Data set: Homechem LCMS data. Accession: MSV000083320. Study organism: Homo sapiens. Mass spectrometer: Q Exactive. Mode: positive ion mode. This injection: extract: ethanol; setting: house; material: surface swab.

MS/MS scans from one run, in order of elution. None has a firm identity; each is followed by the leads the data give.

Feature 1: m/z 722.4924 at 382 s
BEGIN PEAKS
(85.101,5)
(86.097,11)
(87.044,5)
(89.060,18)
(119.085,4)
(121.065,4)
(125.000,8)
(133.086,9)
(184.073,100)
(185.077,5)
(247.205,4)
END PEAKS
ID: Tentative composition C37H73NO10P+.
Fragment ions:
- 247.205: C17H27O+
- 184.073: C5H15NO4P+
- 125.000: C2H6O4P+
- 121.065: C8H9O+
- 119.085: C9H11+
- 87.044: C4H7O2+
- 86.097: C5H12N+
- 85.101: C6H13+

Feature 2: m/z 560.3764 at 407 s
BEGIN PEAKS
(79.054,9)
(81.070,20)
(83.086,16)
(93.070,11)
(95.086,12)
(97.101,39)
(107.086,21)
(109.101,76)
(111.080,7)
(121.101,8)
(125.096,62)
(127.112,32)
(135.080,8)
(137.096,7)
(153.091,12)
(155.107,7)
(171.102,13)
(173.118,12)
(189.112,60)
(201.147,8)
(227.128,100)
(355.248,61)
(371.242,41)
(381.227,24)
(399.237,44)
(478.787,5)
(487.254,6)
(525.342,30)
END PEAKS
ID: Tentative composition C29H54NO9+.
Fragment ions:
- 525.342: C29H49O8+ (H2O + NH3 lost)
- 399.237: C21H35O7+
- 371.242: C20H35O6+
- 355.248: C20H35O5+
- 227.128: C12H19O4+
- 189.112: C9H17O4+
- 173.118: C9H17O3+
- 171.102: C9H15O3+
- 155.107: C9H15O2+
- 153.091: C9H13O2+
- 137.096: C9H13O+
- 127.112: C8H15O+
- 111.080: C7H11O+
- 109.101: C8H13+
- 107.086: C8H11+
- 97.101: C7H13+
- 95.086: C7H11+
- 93.070: C7H9+
- 83.086: C6H11+
- 81.070: C6H9+
- 79.054: C6H7+

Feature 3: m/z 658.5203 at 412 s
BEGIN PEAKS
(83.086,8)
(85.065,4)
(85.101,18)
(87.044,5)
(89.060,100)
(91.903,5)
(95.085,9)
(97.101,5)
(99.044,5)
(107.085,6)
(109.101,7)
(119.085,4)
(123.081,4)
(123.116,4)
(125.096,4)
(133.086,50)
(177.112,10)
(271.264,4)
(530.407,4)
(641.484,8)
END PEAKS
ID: Low-mass fragments fit 133.086 C6H13O3+, 109.101 C8H13+, 107.085 C8H11+, 97.101 C7H13+, 95.085 C7H11+, 89.060 C4H9O2+, 85.101 C6H13+, 83.086 C6H11+. Often a marker: 133.086 (polyethylene glycol unit), 89.060 (polyethylene glycol unit); isomers are possible.

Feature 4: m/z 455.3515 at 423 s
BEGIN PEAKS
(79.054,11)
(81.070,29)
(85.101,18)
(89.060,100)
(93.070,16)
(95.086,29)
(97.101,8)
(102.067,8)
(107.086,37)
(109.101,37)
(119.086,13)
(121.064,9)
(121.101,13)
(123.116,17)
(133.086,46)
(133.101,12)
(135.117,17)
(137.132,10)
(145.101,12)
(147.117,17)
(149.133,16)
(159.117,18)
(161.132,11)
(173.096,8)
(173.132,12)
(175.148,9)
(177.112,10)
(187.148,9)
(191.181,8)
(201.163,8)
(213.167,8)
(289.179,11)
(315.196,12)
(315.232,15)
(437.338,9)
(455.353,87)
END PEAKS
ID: The ion is C30H47O3+. This scan alone may not settle the call.
Fragment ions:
- 455.353: precursor
- 315.232: C21H31O2+
- 315.196: C20H27O3+
- 289.179: C18H25O3+
- 201.163: C15H21+
- 187.148: C14H19+
- 175.148: C13H19+
- 173.132: C13H17+
- 173.096: C12H13O+
- 161.132: C12H17+
- 159.117: C12H15+
- 149.133: C11H17+
- 147.117: C11H15+
- 145.101: C11H13+
- 137.132: C10H17+
- 135.117: C10H15+
- 133.101: C10H13+
- 123.116: C9H15+
- 121.064: C8H9O+
- 119.086: C9H11+
- 109.101: C8H13+
- 107.086: C8H11+
- 97.101: C7H13+
- 95.086: C7H11+
- 93.070: C7H9+
- 85.101: C6H13+
- 81.070: C6H9+
- 79.054: C6H7+

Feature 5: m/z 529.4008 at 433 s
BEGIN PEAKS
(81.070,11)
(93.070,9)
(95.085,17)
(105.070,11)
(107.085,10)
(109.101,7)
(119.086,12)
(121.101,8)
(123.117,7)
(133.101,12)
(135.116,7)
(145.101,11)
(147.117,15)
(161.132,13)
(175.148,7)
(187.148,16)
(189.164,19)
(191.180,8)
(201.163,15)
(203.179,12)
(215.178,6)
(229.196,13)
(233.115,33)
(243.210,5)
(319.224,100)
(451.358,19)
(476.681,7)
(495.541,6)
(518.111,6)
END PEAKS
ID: Low-mass fragments fit 161.132 C12H17+, 147.117 C11H15+, 145.101 C11H13+, 135.116 C10H15+, 133.101 C10H13+, 123.117 C9H15+, 119.086 C9H11+, 109.101 C8H13+, 107.085 C8H11+, 105.070 C8H9+, 95.085 C7H11+, 93.070 C7H9+, 81.070 C6H9+.

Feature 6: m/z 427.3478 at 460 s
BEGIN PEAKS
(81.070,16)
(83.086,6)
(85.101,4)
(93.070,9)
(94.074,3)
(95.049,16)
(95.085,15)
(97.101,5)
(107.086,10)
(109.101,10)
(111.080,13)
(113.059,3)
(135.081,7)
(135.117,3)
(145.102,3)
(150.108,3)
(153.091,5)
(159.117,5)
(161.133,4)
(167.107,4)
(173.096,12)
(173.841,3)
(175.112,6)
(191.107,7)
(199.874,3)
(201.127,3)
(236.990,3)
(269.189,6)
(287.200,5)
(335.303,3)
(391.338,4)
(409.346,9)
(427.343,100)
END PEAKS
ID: Low-mass fragments fit 167.107 C10H15O2+, 161.133 C12H17+, 159.117 C12H15+, 135.117 C10H15+, 111.080 C7H11O+, 109.101 C8H13+, 107.086 C8H11+, 97.101 C7H13+, 95.085 C7H11+, 95.049 C6H7O+, 93.070 C7H9+, 85.101 C6H13+, 83.086 C6H11+, 81.070 C6H9+.

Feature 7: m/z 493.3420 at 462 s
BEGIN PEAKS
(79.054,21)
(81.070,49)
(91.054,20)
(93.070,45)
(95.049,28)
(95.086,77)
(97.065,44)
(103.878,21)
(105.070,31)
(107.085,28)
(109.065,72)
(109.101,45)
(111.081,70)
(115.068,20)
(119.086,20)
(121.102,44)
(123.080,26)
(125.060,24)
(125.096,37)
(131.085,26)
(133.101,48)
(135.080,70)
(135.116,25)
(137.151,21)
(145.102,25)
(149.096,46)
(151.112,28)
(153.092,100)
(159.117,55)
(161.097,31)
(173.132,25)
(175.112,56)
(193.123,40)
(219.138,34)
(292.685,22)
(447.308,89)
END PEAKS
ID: Low-mass fragments fit 173.132 C13H17+, 159.117 C12H15+, 153.092 C9H13O2+, 151.112 C10H15O+, 149.096 C10H13O+, 145.102 C11H13+, 135.116 C10H15+, 133.101 C10H13+, 131.085 C10H11+, 125.060 C7H9O2+, 119.086 C9H11+, 111.081 C7H11O+, 109.101 C8H13+, 109.065 C7H9O+, 107.085 C8H11+, 105.070 C8H9+, 97.065 C6H9O+, 95.086 C7H11+, 93.070 C7H9+, 91.054 C7H7+, 81.070 C6H9+, 79.054 C6H7+. Often a marker: 91.054 (benzyl or tropylium); isomers are possible.

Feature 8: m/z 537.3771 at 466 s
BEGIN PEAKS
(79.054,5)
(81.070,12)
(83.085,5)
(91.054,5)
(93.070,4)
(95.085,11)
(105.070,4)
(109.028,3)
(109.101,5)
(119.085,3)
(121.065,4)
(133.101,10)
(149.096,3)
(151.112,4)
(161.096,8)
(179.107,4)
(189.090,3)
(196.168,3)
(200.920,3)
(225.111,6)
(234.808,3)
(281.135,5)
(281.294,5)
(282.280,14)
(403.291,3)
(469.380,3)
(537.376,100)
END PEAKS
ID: Tentative composition C29H54NaO7+. Another ion of the same compound would help confirm this.
Fragment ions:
- 537.376: precursor
- 281.135: C13H22NaO5+
- 225.111: C10H18NaO4+
- 179.107: C11H15O2+
- 161.096: C11H13O+
- 151.112: C10H15O+
- 149.096: C10H13O+
- 133.101: C10H13+
- 121.065: C8H9O+
- 119.085: C9H11+
- 109.101: C8H13+
- 109.028: C6H5O2+
- 105.070: C8H9+
- 95.085: C7H11+
- 93.070: C7H9+
- 91.054: C7H7+
- 83.085: C6H11+
- 81.070: C6H9+
- 79.054: C6H7+
